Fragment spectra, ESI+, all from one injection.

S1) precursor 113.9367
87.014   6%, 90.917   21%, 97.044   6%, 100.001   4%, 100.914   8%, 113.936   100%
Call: Reads as inorganic or metal-containing ion. This scan alone may not settle the call. (p = 0.64). Retention 42 s.

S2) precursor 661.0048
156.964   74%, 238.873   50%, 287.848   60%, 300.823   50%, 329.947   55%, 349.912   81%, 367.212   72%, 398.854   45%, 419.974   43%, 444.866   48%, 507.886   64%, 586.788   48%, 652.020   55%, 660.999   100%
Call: Reads as inorganic or metal-containing ion. (p = 0.65). Retention 44 s.

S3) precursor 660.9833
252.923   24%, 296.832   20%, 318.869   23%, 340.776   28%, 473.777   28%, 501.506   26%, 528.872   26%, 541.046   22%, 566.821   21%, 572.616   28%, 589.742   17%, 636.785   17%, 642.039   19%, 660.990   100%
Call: Reads as inorganic or metal-containing ion. (p = 0.65). Retention 46 s.

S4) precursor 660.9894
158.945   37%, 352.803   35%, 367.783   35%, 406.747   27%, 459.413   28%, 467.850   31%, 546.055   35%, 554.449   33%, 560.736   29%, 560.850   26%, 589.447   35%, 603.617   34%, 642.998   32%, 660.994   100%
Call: Reads as inorganic or metal-containing ion. (p = 0.65). Retention 47 s.

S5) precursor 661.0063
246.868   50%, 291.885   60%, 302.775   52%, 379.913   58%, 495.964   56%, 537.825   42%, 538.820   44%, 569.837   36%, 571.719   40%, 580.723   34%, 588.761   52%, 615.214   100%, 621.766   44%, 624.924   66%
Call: Reads as inorganic or metal-containing ion. (p = 0.65). Retention 48 s.

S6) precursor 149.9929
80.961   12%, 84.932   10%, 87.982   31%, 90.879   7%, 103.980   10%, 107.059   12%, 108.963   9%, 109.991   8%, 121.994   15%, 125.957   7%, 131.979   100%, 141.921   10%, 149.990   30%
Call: Reads as inorganic or metal-containing ion. (p = 0.80). Retention 70 s.

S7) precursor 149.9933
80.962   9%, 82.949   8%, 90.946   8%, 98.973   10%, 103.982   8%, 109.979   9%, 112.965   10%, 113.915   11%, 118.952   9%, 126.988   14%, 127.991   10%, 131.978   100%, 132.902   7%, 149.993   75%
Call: Reads as inorganic or metal-containing ion. (p = 0.65). Retention 86 s.

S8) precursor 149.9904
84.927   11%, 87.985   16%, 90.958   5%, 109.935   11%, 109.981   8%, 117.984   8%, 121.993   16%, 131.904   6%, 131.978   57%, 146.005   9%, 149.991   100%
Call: Reads as inorganic or metal-containing ion. (p = 0.65). Retention 88 s.

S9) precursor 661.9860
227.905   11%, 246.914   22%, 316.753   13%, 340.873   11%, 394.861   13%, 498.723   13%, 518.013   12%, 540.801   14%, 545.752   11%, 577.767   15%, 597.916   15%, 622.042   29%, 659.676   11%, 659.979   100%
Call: Reads as inorganic or metal-containing ion. (p = 0.65). Retention 92 s.

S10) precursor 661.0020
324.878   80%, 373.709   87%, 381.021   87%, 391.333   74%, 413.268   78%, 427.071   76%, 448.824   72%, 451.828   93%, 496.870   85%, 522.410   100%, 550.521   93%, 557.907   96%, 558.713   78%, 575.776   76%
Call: Reads as inorganic or metal-containing ion. (p = 0.65). Retention 94 s.

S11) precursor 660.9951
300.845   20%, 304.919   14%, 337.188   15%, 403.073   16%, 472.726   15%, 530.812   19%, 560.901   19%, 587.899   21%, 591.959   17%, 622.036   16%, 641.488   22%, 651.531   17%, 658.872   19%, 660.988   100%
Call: Reads as inorganic or metal-containing ion. (p = 0.65). Retention 98 s.

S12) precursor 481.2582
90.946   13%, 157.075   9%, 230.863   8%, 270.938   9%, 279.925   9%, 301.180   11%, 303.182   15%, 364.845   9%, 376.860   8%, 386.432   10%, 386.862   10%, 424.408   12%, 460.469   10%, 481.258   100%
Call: Ion formula probably C27H38NaO6+. This ion alone may not settle the call. Retention 152 s.

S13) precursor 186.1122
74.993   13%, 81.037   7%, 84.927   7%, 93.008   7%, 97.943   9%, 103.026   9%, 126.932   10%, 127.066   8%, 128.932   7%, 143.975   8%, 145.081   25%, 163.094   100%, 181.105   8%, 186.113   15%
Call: Ion formula probably C9H16NO3+. This scan alone may not settle the call. Much of the strong signal is not assigned to this ion. Retention 212 s.

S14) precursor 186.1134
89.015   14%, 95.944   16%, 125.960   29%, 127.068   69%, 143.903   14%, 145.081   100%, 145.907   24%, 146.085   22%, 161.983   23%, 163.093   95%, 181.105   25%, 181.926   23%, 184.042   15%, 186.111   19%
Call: Ion formula probably C9H16NO3+. Much of the strong signal is not assigned to this ion. Retention 224 s.

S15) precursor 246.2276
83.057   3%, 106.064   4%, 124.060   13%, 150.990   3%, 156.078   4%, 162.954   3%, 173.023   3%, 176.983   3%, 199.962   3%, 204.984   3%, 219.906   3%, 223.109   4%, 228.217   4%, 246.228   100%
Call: Neutral losses: H2O to 228.217. Retention 239 s.

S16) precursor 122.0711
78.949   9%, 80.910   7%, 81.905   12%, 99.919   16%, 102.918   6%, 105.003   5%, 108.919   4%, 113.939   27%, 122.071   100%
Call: Reads as inorganic or metal-containing ion. This scan alone may not settle the call. (p = 0.78). Retention 239 s.

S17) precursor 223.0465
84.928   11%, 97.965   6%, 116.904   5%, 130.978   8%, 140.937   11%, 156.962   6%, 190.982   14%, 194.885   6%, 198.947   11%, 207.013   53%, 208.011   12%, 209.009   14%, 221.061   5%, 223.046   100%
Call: Reads as inorganic or metal-containing ion. (p = 0.65). Retention 254 s.

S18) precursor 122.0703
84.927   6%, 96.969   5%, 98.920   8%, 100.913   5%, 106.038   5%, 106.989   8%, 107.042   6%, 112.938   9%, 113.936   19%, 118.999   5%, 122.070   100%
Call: Reads as inorganic or metal-containing ion. This scan alone may not settle the call. (p = 0.62). Retention 265 s.

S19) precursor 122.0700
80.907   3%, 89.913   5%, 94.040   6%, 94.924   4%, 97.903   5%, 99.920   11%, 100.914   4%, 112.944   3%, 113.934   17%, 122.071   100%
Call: Reads as inorganic or metal-containing ion. This scan alone may not settle the call. (p = 0.75). Retention 284 s.

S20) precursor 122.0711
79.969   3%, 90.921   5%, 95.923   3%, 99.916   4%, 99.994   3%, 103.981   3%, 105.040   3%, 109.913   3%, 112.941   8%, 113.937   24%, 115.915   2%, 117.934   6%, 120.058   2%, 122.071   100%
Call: Reads as inorganic or metal-containing ion. (p = 0.80). Retention 293 s.

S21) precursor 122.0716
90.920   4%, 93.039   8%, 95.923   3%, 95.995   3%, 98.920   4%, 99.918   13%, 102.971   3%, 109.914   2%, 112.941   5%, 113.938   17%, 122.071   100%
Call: Reads as inorganic or metal-containing ion. (p = 0.80). Retention 296 s.

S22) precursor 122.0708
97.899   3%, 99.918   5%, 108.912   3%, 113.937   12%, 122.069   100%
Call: Reads as inorganic or metal-containing ion. This scan alone may not settle the call. (p = 0.77). Retention 309 s.

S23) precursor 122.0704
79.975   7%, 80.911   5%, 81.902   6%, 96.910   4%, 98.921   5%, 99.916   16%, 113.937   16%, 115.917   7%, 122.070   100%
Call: Reads as inorganic or metal-containing ion. This scan alone may not settle the call. (p = 0.66). Retention 340 s.

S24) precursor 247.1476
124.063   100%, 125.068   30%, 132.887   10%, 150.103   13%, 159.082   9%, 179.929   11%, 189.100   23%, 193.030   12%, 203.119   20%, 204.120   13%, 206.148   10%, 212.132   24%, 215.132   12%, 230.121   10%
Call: Formula candidates: C11H23N2O2S+ (score 0.17, explains 29%). Retention 393 s.

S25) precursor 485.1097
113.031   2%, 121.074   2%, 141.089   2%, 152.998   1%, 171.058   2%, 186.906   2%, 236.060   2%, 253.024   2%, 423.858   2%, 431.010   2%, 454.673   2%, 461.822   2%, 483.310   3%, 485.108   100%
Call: Ion formula probably C22H22NaO11+. This scan alone may not settle the call. Retention 408 s.

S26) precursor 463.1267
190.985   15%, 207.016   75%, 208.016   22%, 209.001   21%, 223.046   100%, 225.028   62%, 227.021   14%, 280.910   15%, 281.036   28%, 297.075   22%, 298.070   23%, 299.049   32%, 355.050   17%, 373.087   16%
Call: Ion formula probably C22H23O11+. This ion alone may not settle the call. Much of the strong signal is not assigned to this ion. Retention 409 s.

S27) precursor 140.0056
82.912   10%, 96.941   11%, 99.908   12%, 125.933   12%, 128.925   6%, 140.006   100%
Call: Reads as inorganic or metal-containing ion. (p = 0.65). Retention 413 s.

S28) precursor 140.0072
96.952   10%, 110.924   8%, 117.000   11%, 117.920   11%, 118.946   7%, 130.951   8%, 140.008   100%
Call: Reads as inorganic or metal-containing ion. (p = 0.65). Retention 422 s.

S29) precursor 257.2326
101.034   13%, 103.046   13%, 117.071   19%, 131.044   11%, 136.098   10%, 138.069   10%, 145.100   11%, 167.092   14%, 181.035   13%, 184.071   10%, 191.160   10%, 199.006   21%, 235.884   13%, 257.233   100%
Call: No confident match or formula. Retention 444 s.

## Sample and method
Mass spectrometer: maXis
Run type: blank
Project: 20200205 FecalKit LCMS Evaluation
